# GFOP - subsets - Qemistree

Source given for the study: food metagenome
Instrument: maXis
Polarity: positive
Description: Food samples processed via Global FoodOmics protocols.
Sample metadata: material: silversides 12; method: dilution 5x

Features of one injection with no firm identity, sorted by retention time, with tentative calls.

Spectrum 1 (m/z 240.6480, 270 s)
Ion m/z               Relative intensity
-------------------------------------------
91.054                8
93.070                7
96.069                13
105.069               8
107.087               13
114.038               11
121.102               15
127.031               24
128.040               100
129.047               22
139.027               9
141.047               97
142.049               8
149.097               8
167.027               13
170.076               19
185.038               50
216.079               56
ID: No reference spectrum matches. No formula scored well.

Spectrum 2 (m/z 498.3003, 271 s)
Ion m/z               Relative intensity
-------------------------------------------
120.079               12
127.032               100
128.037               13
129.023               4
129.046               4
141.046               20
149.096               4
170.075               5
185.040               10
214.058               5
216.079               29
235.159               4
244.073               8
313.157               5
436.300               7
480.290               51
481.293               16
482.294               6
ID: Ion formula probably C25H44N3O5S+.
Peak formulas, by exact mass: m/z 127.032 C5H7N2S+ | m/z 129.046 C8H5N2+ | m/z 170.075 C7H12N3S+ | m/z 216.079 C8H14N3O2S+ | m/z 244.073 C9H14N3O3S+ | m/z 313.157 C15H25N2O3S+ | m/z 436.300 C24H42N3O2S+ | m/z 480.290 C25H42N3O4S+

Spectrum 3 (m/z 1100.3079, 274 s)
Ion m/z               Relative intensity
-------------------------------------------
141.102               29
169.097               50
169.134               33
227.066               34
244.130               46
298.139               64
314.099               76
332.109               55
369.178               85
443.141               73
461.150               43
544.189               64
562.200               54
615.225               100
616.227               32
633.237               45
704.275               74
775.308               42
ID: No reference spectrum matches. No formula scored well. Small ions: 169.134 C9H17N2O+, 141.102 C7H13N2O+.

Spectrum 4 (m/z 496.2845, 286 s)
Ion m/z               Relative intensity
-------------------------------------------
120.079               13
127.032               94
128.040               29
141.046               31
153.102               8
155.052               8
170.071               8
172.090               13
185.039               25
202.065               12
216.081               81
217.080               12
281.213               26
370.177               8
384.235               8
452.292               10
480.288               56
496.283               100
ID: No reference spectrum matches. Tentative formulas, best first: C25H42N3O5S+ (88% of fragment height). Neutral losses: CO2 to 452.292.

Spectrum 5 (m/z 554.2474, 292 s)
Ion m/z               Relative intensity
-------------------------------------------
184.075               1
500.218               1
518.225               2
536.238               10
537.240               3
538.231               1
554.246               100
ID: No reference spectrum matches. No formula scored well. Neutral losses: H2O to 536.238, 2 H2O to 518.225.

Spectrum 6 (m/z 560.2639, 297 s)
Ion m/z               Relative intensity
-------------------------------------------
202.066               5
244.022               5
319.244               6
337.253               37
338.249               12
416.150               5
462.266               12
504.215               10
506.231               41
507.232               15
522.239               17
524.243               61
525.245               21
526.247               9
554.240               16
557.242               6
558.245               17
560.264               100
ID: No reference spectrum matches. No formula scored well. Neutral losses: 2 H2O to 524.243, 3 H2O to 506.231.

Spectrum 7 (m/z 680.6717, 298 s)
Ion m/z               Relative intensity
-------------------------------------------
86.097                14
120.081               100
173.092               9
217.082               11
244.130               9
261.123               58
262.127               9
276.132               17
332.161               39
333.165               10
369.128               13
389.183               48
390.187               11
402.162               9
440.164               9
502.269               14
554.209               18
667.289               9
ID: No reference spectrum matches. No formula scored well. Small ions: 120.081 C8H10N+, 86.097 C5H12N+.

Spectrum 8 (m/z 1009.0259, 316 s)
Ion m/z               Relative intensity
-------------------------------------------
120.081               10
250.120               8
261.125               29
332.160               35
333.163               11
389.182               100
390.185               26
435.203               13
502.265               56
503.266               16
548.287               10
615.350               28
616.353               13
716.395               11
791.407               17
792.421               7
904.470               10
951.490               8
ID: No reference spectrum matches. No formula scored well. Small ions: 120.081 C8H10N+.
